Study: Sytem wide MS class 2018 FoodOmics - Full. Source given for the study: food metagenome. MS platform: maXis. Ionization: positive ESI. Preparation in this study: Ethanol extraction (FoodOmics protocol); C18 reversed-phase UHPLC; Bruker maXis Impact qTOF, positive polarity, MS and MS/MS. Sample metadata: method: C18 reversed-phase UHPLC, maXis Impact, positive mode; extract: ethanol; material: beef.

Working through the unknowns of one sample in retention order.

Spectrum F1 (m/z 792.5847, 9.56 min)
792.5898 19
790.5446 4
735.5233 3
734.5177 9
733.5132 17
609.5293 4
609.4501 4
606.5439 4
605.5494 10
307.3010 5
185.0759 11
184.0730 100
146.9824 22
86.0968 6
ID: Tentative composition C46H83NO7P+. This scan alone may not settle the call. (p = 0.51).
Assigned peaks: 86.0968 C5H12N+ | 307.3010 C21H39O+ | 605.5494 C39H73O4+ | 606.5439 C38H72NO4+ | 733.5132 C43H74O7P+ (loss of C3H9N) | 792.5898 precursor

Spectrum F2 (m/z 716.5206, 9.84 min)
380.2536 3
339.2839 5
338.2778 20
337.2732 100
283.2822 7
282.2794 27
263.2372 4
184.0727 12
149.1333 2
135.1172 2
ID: Tentatively CCCCCC=CCC=CCCCCCCCC(=O)OCC(O)COP(=O)(O)OCCNC(=O)CCCCCCCCCCCCCCC or a related isomer (C39H74NO8P, [M+H]+). Likely class: Glycerophospholipids. (p = 0.63).
Assigned peaks: 282.2794 C18H36NO+ | 337.2732 C21H37O3+
Candidates for C39H74NO8P [M+H]+, with the chance of each: CCCCCC=CCC=CCCCCCCCC(=O)OCC(O)COP(=O)(O)OCCNC(=O)CCCCCCCCCCCCCCC, p=0.63 | CCCCCC=CCC=CCCCCCCCC(=O)OC(CO)COP(=O)(O)OC(CN)C(=O)CCCCCCCCCCCCCCC, p=0.05 | other, p=0.32

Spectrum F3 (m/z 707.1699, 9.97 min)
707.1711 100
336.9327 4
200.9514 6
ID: Likely siloxane background ion. This scan alone may not settle the call. (p = 0.93)

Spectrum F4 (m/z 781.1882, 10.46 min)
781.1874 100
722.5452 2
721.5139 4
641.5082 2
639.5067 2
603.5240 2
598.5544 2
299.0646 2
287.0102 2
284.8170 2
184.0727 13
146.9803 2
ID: Likely siloxane background ion. This scan alone may not settle the call. (p = 0.93)

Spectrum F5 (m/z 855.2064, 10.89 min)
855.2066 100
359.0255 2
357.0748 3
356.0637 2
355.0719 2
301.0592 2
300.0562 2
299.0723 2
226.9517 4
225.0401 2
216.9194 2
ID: Likely siloxane background ion. (p = 0.95)

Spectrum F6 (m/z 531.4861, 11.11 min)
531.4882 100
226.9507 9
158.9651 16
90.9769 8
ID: Composition C32H64N2NaO2+; not identified further. This ion alone may not settle the call.

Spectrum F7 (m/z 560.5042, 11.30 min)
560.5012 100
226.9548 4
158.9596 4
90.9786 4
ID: Composition C34H67NNaO3+; not identified further. This ion alone may not settle the call.

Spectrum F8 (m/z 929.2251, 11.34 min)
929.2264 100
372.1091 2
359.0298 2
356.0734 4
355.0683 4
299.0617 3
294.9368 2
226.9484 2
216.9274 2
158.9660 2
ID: Likely siloxane background ion. This scan alone may not settle the call. (p = 0.93)

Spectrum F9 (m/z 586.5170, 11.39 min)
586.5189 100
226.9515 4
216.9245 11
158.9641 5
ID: Composition C36H69NNaO3+; not identified further. This ion alone may not settle the call.

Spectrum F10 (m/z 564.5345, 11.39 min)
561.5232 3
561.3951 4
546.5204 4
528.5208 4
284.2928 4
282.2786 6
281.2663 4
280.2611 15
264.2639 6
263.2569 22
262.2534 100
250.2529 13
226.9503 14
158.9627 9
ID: A weak lead: Cer 36:2;O2, C36H69NO3, [M+H]+. (p = 0.69).
Assigned peaks: 250.2529 C17H32N+ | 262.2534 C18H32N+ | 282.2786 C18H36NO+

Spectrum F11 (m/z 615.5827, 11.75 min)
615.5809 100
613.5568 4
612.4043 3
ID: Likely inorganic or metal-containing ion. This scan alone may not settle the call. (p = 0.78)

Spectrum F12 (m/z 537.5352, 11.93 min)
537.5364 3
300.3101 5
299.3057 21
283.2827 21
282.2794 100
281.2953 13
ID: Tentatively N-[2-(hexadecanoylamino)ethyl]hexadecanamide, CCCCCCCCCCCCCCCC(=O)NCCNC(=O)CCCCCCCCCCCCCCC or a related isomer (C34H68N2O2, [M+H]+). Likely class: Fatty Acyls. (p = 0.68).
Assigned peaks: 281.2953 C18H37N2+ | 282.2794 C18H36NO+ | 299.3057 C18H39N2O+ | 537.5364 precursor
Candidates for C34H68N2O2 [M+H]+, with the chance of each: N-[2-(hexadecanoylamino)ethyl]hexadecanamide, CCCCCCCCCCCCCCCC(=O)NCCNC(=O)CCCCCCCCCCCCCCC, p=0.68 | other, p=0.32

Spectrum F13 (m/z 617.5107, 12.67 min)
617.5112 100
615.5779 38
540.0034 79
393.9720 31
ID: Likely inorganic or metal-containing ion. This scan alone may not settle the call. (p = 0.78)

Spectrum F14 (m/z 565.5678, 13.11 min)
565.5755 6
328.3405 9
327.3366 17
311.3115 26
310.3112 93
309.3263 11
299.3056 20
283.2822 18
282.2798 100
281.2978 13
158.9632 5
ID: [M+H]+ of C36H72N2O2; probably N-[2-(hexadecanoylamino)ethyl]octadecanamide, CCCCCCCCCCCCCCCCCC(=O)NCCNC(=O)CCCCCCCCCCCCCCC or a near isomer. Likely class: Fatty Acyls. (p = 0.73).
Assigned peaks: 282.2798 C18H36NO+ | 299.3056 C18H39N2O+ | 309.3263 C20H41N2+ | 310.3112 C20H40NO+ | 327.3366 C20H43N2O+
Candidates for C36H72N2O2 [M+H]+, with the chance of each: N-[2-(hexadecanoylamino)ethyl]octadecanamide, CCCCCCCCCCCCCCCCCC(=O)NCCNC(=O)CCCCCCCCCCCCCCC, p=0.73 | other, p=0.27

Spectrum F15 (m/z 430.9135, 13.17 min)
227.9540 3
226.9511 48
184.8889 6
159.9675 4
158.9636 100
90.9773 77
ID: Likely salt cluster ion: C6H6O12Na7+. (p = 0.84)

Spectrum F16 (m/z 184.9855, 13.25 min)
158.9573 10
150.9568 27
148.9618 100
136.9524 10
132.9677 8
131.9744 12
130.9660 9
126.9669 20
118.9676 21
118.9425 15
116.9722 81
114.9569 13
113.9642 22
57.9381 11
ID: Likely inorganic or metal-containing ion. (p = 0.80)

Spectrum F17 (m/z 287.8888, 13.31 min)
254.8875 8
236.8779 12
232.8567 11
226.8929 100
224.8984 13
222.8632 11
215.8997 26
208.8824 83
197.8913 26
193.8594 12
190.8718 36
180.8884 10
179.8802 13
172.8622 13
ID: Likely inorganic or metal-containing ion. (p = 0.80)

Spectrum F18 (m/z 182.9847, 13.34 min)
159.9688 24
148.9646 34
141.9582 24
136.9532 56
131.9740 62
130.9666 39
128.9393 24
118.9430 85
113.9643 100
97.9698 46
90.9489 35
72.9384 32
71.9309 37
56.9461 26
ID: Likely inorganic or metal-containing ion. (p = 0.80)
